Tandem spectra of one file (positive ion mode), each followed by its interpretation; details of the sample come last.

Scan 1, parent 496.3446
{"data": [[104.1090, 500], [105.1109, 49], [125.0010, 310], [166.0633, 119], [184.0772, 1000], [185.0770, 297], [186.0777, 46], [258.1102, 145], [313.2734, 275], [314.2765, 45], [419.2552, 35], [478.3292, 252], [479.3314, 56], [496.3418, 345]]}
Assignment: Composition C24H51NO7P+; not identified further. Elutes at 5.9 min.

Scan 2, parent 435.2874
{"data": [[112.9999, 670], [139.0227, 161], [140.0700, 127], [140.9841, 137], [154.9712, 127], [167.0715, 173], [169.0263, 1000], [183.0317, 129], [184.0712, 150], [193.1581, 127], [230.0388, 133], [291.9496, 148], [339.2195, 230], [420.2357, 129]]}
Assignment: Tentative composition C22H44O6P+. A better scan would help confirm this. Elutes at 7.6 min.

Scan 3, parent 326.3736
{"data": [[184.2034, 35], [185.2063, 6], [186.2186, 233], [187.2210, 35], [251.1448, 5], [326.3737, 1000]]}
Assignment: Tentative composition C22H48N+. A better scan would help confirm this. Elutes at 7.7 min.

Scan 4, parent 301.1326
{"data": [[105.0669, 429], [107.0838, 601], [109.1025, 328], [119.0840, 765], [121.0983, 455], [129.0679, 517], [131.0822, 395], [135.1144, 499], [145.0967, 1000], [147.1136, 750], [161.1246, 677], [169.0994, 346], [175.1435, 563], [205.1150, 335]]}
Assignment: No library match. Formula: undetermined. By mass alone: 109.1025 C8H13+. Elutes at 8.0 min.

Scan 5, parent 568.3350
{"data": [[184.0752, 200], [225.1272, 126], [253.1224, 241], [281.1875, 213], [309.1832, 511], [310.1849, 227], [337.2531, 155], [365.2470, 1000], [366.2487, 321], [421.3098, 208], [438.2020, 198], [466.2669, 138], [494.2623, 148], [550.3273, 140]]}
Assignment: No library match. Candidate ion formulas, none certain: C30H51NO7P+ 0.56; C32H46N3O6+ 0.19. Top candidate: [M+H]+ of C30H50NO7P. If C30H51NO7P+: main product ions: 550.3273 C30H49NO6P+, 494.2623 C26H41NO6P+, 466.2669 C25H41NO5P+, 438.2020 C22H33NO6P+, 337.2531 C24H33O+, 253.1224 C17H17O2+, 225.1272 C16H17O+, 184.0752 C12H10NO+. Losses from the precursor: H2O to 550.3273. Elutes at 8.2 min.

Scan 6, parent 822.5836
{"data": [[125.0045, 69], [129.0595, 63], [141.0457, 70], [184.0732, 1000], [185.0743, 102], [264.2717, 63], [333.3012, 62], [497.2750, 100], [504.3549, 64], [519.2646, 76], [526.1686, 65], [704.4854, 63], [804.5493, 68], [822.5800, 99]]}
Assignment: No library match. Formula: undetermined. Elutes at 8.3 min.

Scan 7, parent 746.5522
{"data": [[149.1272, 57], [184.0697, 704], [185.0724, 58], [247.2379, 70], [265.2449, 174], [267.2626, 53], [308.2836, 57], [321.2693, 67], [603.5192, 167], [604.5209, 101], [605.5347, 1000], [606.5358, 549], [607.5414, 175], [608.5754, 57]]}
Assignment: Tentative composition C44H77NO6P+. A better scan would help confirm this. Elutes at 9.6 min.

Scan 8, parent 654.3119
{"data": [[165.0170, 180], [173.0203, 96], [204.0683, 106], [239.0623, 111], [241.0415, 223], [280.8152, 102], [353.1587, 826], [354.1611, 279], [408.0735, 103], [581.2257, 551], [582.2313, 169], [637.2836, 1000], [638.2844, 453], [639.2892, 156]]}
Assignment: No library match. Candidate ion formulas, none certain: C38H44N3O7+ 0.22. Losses from the precursor: NH3 to 637.2836. Elutes at 10.4 min.

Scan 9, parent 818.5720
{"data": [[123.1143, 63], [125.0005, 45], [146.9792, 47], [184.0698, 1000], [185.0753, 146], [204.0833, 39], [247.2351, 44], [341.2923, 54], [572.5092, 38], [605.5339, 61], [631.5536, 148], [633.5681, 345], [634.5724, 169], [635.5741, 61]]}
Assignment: Tentative composition C45H82NNaO8P+. This ion alone may not settle the call. Estimated probability 0.75. Elutes at 10.9 min.

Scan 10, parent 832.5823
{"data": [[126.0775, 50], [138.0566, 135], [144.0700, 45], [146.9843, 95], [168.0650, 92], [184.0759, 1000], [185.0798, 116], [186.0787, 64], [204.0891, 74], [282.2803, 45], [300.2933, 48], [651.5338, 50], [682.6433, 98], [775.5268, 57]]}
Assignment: C48H83NO8P+; most likely C48H82NO8P as [M+H]+. No structure assigned. Class: Glycerophospholipids. Estimated probability 0.76. Elutes at 11.3 min.
Peaks:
146.9843 C4H4O4P+
168.0650 C8H10NO3+
184.0759 C12H10NO+
282.2803 C18H36NO+
775.5268 C45H76O8P+ (C3H7N lost)

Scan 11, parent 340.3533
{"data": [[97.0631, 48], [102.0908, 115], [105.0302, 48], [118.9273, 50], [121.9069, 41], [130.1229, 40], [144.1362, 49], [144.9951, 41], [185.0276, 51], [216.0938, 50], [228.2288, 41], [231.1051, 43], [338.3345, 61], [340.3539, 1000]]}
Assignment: Tentative composition C22H46NO+. A better scan would help confirm this. Elutes at 11.4 min.

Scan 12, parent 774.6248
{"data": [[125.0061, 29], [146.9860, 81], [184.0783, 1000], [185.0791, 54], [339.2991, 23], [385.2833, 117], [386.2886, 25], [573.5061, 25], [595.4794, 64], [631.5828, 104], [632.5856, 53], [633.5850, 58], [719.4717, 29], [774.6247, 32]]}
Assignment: Tentative composition C44H89NO7P+. A better scan would help confirm this. Some main peaks are unassigned, so the spectrum may be mixed. Elutes at 11.6 min.

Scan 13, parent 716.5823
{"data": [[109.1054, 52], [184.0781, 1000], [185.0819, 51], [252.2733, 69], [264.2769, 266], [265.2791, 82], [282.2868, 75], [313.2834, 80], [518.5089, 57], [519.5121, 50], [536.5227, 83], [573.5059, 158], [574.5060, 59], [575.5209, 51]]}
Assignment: Tentative composition C41H82NO6S+. Estimated probability 0.52. Elutes at 11.6 min.
Peaks:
184.0781 C9H14NOS+
519.5121 C35H67O2+ (C6H15NO4S lost)
536.5227 C35H70NS+ (C6H12O6 lost)
574.5060 C33H68NO6+ (C8H14S lost)

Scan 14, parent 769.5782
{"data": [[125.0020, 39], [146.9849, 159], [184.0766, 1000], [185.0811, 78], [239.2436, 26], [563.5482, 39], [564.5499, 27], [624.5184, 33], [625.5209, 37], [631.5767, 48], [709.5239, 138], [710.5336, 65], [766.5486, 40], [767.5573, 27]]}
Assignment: A weak lead: SM 38:4;O3, C43H81N2O7P, [M+H]+. Estimated probability 0.61. Elutes at 11.7 min.
Peaks:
146.9849 C4H4O4P+
184.0766 C12H10NO+
709.5239 C40H74N2O6P+ (C3H8O lost)

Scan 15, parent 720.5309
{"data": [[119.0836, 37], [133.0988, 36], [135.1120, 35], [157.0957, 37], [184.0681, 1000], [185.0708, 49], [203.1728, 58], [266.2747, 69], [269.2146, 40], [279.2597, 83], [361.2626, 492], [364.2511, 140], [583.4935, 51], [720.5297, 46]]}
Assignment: Tentative composition C42H75NO6P+. This ion alone may not settle the call. Some main peaks are unassigned, so the spectrum may be mixed. Elutes at 12.3 min.

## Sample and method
Organism: Homo sapiens
MS platform: maXis
Preparation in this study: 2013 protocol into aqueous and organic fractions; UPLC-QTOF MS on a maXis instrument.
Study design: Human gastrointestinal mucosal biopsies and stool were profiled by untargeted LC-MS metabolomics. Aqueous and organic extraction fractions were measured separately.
Method: organic extract, maXis
Material: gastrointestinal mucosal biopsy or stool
Title: Human dataset
